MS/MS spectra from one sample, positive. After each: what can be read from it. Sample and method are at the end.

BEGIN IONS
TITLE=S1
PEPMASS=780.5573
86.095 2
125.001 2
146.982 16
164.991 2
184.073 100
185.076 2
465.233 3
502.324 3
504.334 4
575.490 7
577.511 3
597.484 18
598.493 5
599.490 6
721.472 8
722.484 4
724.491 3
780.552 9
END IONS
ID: Best ion formula, uncertain: C42H80NNaO8P+. Estimated probability 0.62. Observed at 379 s.
Annotated peaks: 146.982 C2H5NaO4P+; 721.472 C39H71NaO8P+ (loss of C3H9N); 780.552 C42H80NNaO8P+ precursor

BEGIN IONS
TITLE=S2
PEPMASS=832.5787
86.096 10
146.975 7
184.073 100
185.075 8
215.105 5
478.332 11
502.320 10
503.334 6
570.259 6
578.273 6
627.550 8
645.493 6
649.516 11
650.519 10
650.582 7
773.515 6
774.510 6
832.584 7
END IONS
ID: C48H83NO8P+; most likely C48H82NO8P as [M+H]+. No structure assigned. Estimated probability 0.74. Observed at 384 s.
Annotated peaks: 86.096 C5H12N+; 650.519 C39H73NO4P+; 773.515 C45H74O8P+ (loss of C3H9N); 774.510 C44H73NO8P+ (loss of C4H10); 832.584 C48H83NO8P+ precursor

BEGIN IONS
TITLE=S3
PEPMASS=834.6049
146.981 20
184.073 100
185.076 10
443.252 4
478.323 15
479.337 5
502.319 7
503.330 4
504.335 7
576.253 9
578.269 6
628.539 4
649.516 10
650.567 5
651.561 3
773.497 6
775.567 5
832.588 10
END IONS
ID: C48H85NO8P+; most likely C48H84NO8P as [M+H]+. No structure assigned. Class: Glycerophospholipids. Estimated probability 0.74. Observed at 396 s.
Annotated peaks: 478.323 C24H49NO6P+; 775.567 C46H80O7P+ (loss of C2H5NO)

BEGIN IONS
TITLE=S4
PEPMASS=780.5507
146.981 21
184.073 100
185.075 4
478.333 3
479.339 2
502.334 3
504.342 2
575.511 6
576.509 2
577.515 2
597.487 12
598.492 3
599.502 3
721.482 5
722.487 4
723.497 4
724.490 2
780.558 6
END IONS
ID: Best ion formula, uncertain: C42H80NNaO8P+. Class: Glycerophospholipids. Estimated probability 0.62. Observed at 400 s.
Annotated peaks: 146.981 C2H5NaO4P+; 721.482 C39H71NaO8P+ (loss of C3H9N); 723.497 C39H73NaO8P+ (loss of C3H7N)

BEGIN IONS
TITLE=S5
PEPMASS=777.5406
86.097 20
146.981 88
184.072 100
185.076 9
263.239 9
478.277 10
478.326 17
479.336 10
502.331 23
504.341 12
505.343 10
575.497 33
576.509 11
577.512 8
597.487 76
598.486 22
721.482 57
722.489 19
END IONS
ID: By mass alone: 86.097 C5H12N+. Observed at 409 s.

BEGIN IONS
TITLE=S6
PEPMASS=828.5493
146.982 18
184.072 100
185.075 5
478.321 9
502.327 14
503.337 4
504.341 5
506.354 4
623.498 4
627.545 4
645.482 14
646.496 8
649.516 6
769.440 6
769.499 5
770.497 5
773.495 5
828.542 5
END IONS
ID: Likely the lipid PC 40:9 (C48H78NO8P, [M+H]+). Estimated probability 0.74. Observed at 420 s.
Annotated peaks: 146.982 C4H4O4P+; 828.542 C48H79NO8P+ precursor

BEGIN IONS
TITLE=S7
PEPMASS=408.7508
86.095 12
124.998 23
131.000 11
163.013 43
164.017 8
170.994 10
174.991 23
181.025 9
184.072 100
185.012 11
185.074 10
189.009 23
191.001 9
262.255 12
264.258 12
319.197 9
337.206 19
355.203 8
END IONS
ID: By mass alone: 86.095 C5H12N+. Observed at 471 s.

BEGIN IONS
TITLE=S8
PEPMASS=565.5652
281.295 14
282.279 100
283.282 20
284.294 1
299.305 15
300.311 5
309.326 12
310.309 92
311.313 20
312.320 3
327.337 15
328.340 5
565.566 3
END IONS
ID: Likely N-[2-(hexadecanoylamino)ethyl]octadecanamide, CCCCCCCCCCCCCCCCCC(=O)NCCNC(=O)CCCCCCCCCCCCCCC or a close isomer (C36H72N2O2, [M+H]+). Class: Fatty Acyls. Estimated probability 0.73. Observed at 564 s.
Possible structures for C36H72N2O2 [M+H]+ (probability): N-[2-(hexadecanoylamino)ethyl]octadecanamide, CCCCCCCCCCCCCCCCCC(=O)NCCNC(=O)CCCCCCCCCCCCCCC 0.73; other 0.27
Annotated peaks: 281.295 C18H37N2+; 282.279 C18H36NO+; 299.305 C18H39N2O+; 309.326 C20H41N2+; 310.309 C20H40NO+; 327.337 C20H43N2O+; 565.566 C36H73N2O2+ precursor

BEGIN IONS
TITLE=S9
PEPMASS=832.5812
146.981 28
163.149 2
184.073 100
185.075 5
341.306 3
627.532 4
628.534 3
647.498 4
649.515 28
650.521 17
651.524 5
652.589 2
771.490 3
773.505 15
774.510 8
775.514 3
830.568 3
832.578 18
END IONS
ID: Best ion formula, uncertain: C46H84NNaO8P+. Class: Glycerophospholipids. Estimated probability 0.61. Observed at 580 s.
Annotated peaks: 146.981 C2H5NaO4P+; 773.505 C43H75NaO8P+ (loss of C3H9N); 832.578 C46H84NNaO8P+ precursor

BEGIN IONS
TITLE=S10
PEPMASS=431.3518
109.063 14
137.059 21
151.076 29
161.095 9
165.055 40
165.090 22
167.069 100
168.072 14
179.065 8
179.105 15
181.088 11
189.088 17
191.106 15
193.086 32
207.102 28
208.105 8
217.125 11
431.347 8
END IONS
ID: Best ion formula, uncertain: C28H47O3+. A better scan would help confirm this. Estimated probability 0.70. Observed at 589 s.
Possible structures for C28H46O3 [M+H]+ (probability): CC1=C(C)C2=C(CCC(C)(CCCC(C)CCCC(C)CCCC(C)C)O2)C(=O)C1=O 0.07; CC(=CCC1=C(O)C(C)=C(C)C(=O)C1=O)CCCC(C)CCCC(C)CCCC(C)C 0.04; Cc1c(O)cc2c(c1C)OC(C)(CCCC(C)CCCC(C)CCCC(C)C)CC2=O 0.03; other 0.86
Annotated peaks: 109.063 C7H9O+; 137.059 C8H9O2+; 151.076 C9H11O2+; 161.095 C11H13O+; 165.055 C9H9O3+; 165.090 C10H13O2+; 167.069 C9H11O3+; 179.105 C11H15O2+; 191.106 C12H15O2+; 193.086 C11H13O3+; 207.102 C12H15O3+; 431.347 C28H47O3+ precursor

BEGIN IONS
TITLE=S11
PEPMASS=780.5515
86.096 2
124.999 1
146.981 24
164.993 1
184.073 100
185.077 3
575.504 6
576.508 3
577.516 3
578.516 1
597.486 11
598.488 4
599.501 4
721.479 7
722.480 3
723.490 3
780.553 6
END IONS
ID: Best ion formula, uncertain: C42H80NNaO8P+. Class: Glycerophospholipids. Estimated probability 0.62. Observed at 590 s.
Annotated peaks: 146.981 C2H5NaO4P+; 721.479 C39H71NaO8P+ (loss of C3H9N); 780.553 C42H80NNaO8P+ precursor

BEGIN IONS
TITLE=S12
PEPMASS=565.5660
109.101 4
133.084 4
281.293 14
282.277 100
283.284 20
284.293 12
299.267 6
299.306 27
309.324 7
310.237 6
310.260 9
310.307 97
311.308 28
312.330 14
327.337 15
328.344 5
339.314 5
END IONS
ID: Likely N-[2-(hexadecanoylamino)ethyl]octadecanamide, CCCCCCCCCCCCCCCCCC(=O)NCCNC(=O)CCCCCCCCCCCCCCC or a close isomer (C36H72N2O2, [M+H]+). Estimated probability 0.72. Observed at 592 s.
Possible structures for C36H72N2O2 [M+H]+ (probability): N-[2-(hexadecanoylamino)ethyl]octadecanamide, CCCCCCCCCCCCCCCCCC(=O)NCCNC(=O)CCCCCCCCCCCCCCC 0.72; other 0.28
Annotated peaks: 109.101 C8H13+; 281.293 C18H37N2+; 282.277 C18H36NO+; 284.293 C18H38NO+; 299.267 C17H35N2O2+; 299.306 C18H39N2O+; 309.324 C20H41N2+; 310.307 C20H40NO+; 327.337 C20H43N2O+

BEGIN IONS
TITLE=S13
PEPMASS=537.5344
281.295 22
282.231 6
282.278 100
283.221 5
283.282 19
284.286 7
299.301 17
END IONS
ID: [M+H]+ of C34H68N2O2; a weak lead is N-[2-(hexadecanoylamino)ethyl]hexadecanamide, CCCCCCCCCCCCCCCC(=O)NCCNC(=O)CCCCCCCCCCCCCCC or something close to it. Class: Fatty Acyls. Estimated probability 0.68. Observed at 605 s.
Possible structures for C34H68N2O2 [M+H]+ (probability): N-[2-(hexadecanoylamino)ethyl]hexadecanamide, CCCCCCCCCCCCCCCC(=O)NCCNC(=O)CCCCCCCCCCCCCCC 0.68; other 0.32
Annotated peaks: 281.295 C18H37N2+; 282.278 C18H36NO+

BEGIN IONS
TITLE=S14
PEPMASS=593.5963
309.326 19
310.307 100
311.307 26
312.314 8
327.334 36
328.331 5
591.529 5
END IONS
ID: [M+H]+ of C38H76N2O2; a weak lead is CCCCCCCCCCCCCCCCCC(=O)NCCNC(=O)CCCCCCCCCCCCCCCCC or something close to it. Class: Fatty Acyls. Estimated probability 0.52. Observed at 610 s.
Possible structures for C38H76N2O2 [M+H]+ (probability): CCCCCCCCCCCCCCCCCC(=O)NCCNC(=O)CCCCCCCCCCCCCCCCC 0.44; other 0.56
Annotated peaks: 309.326 C20H41N2+; 310.307 C20H40NO+; 327.334 C20H43N2O+

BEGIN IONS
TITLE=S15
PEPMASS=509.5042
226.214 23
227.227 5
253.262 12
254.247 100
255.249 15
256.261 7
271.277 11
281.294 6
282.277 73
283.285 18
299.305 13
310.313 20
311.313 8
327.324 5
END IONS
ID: [M+H]+ of C32H64N2O2; a weak lead is N-[2-(tetradecanoylamino)ethyl]hexadecanamide, CCCCCCCCCCCCCCCC(=O)NCCNC(=O)CCCCCCCCCCCCC or something close to it. Class: Fatty Acyls. Estimated probability 0.50. Observed at 626 s.
Possible structures for C32H64N2O2 [M+H]+ (probability): N-[2-(tetradecanoylamino)ethyl]hexadecanamide, CCCCCCCCCCCCCCCC(=O)NCCNC(=O)CCCCCCCCCCCCC 0.50; other 0.50
Annotated peaks: 226.214 C14H28NO+; 253.262 C16H33N2+; 254.247 C16H32NO+; 256.261 C16H34NO+; 281.294 C18H37N2+; 282.277 C18H36NO+; 299.305 C18H39N2O+; 327.324 C21H43O2+

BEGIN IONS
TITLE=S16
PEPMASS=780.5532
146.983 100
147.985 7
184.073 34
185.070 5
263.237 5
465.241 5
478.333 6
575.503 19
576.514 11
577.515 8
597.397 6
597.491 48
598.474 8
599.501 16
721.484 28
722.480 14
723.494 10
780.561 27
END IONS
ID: Tentatively the lipid PC 36:5 (C44H78NO8P, [M+H]+). Estimated probability 0.57. Observed at 655 s.
Annotated peaks: 146.983 C4H4O4P+; 263.237 C18H31O+; 465.241 C25H38O6P+; 575.503 C37H67O4+; 577.515 C37H69O4+; 599.501 C39H67O4+; 721.484 C41H70O8P+ (loss of C3H9N); 722.480 C40H69NO8P+ (loss of C4H10); 723.494 C41H72O8P+ (loss of C3H7N)

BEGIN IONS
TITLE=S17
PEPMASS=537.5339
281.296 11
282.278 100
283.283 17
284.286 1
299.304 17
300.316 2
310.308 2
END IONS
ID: [M+H]+ of C34H68N2O2; a weak lead is N-[2-(hexadecanoylamino)ethyl]hexadecanamide, CCCCCCCCCCCCCCCC(=O)NCCNC(=O)CCCCCCCCCCCCCCC or something close to it. Class: Fatty Acyls. Estimated probability 0.68. Observed at 676 s.
Possible structures for C34H68N2O2 [M+H]+ (probability): N-[2-(hexadecanoylamino)ethyl]hexadecanamide, CCCCCCCCCCCCCCCC(=O)NCCNC(=O)CCCCCCCCCCCCCCC 0.68; other 0.32
Annotated peaks: 281.296 C18H37N2+; 282.278 C18H36NO+; 299.304 C18H39N2O+

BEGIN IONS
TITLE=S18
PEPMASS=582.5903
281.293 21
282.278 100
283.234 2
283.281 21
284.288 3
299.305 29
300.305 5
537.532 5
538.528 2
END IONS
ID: Best ion formula, uncertain: C36H76N3O2+. Estimated probability 0.51. Observed at 676 s.
Possible structures for C36H72N2O2 [M+NH4]+ (probability): N-[2-(hexadecanoylamino)ethyl]octadecanamide, CCCCCCCCCCCCCCCCCC(=O)NCCNC(=O)CCCCCCCCCCCCCCC 0.43; other 0.57
Annotated peaks: 281.293 C18H37N2+; 282.278 C18H36NO+; 299.305 C18H39N2O+; 537.532 C34H69N2O2+ (loss of C2H7N)

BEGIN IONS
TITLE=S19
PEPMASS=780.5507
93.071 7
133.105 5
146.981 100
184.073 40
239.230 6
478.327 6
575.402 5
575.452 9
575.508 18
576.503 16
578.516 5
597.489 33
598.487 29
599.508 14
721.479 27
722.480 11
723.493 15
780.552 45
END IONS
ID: Best ion formula, uncertain: C44H79NO8P+. Class: Glycerophospholipids. Estimated probability 0.58. Observed at 686 s.
Annotated peaks: 93.071 C7H9+; 478.327 C24H49NO6P+; 575.402 C31H60O7P+; 597.489 C39H65O4+; 721.479 C41H70O8P+ (loss of C3H9N); 723.493 C41H72O8P+ (loss of C3H7N); 780.552 C44H79NO8P+ precursor

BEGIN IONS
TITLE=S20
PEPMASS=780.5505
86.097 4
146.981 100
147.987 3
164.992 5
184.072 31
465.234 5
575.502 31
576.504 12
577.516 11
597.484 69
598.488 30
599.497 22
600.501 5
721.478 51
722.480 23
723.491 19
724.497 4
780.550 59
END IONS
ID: C42H80NNaO8P+; most likely C42H80NO8P as [M+Na]+. No structure assigned. Class: Glycerophospholipids. Estimated probability 0.74. Observed at 727 s.
Annotated peaks: 146.981 C2H5NaO4P+; 164.992 C2H7NaO5P+; 465.234 C23H39NaO6P+; 721.478 C39H71NaO8P+ (loss of C3H9N); 723.491 C39H73NaO8P+ (loss of C3H7N); 780.550 C42H80NNaO8P+ precursor

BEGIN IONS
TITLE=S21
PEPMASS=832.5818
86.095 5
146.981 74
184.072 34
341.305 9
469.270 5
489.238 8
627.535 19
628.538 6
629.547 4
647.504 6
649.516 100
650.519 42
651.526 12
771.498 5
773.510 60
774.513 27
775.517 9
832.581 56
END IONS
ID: Best ion formula, uncertain: C46H84NNaO8P+. Class: Glycerophospholipids. Estimated probability 0.61. Observed at 729 s.
Annotated peaks: 86.095 C5H12N+; 146.981 C2H5NaO4P+; 341.305 C21H41O3+; 489.238 C25H39NaO6P+; 773.510 C43H75NaO8P+ (loss of C3H9N)

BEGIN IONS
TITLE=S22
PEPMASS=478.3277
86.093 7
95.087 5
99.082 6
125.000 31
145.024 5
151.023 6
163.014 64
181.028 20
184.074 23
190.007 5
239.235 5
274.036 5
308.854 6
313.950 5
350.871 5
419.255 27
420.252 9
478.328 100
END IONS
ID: C24H49NO6P+; most likely C24H48NO6P as [M+H]+. No structure assigned. Class: Glycerophospholipids. Estimated probability 0.76. Observed at 731 s.
Annotated peaks: 125.000 C2H6O4P+; 145.024 C2H10O5P+; 163.014 C5H8O4P+; 239.235 C16H31O+; 419.255 C21H40O6P+ (loss of C3H9N); 420.252 C20H39NO6P+ (loss of C4H10); 478.328 C24H49NO6P+ precursor

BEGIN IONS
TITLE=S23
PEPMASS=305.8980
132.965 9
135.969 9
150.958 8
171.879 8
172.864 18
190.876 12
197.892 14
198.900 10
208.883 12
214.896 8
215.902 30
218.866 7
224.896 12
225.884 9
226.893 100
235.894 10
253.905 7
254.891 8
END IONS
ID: Likely inorganic or metal-containing ion. Estimated probability 0.80. Observed at 742 s.

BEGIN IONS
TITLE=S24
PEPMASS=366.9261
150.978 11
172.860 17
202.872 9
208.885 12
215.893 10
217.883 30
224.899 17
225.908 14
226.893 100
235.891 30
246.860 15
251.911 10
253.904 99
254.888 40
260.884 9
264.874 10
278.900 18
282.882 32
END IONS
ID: Likely inorganic or metal-containing ion. Estimated probability 0.80. Observed at 743 s.

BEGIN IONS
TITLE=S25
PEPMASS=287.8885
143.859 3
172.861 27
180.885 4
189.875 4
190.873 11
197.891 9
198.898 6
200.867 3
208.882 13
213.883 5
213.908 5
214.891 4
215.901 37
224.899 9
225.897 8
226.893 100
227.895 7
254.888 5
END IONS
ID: Likely inorganic or metal-containing ion. Estimated probability 0.80. Observed at 745 s.

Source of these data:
Sample origin: Homo sapiens
Instrument: maXis
Material: plasma
Data set: S aureus infection biomarkers
Keywords: GNPS, Metabolomics, plasma, human
Accession: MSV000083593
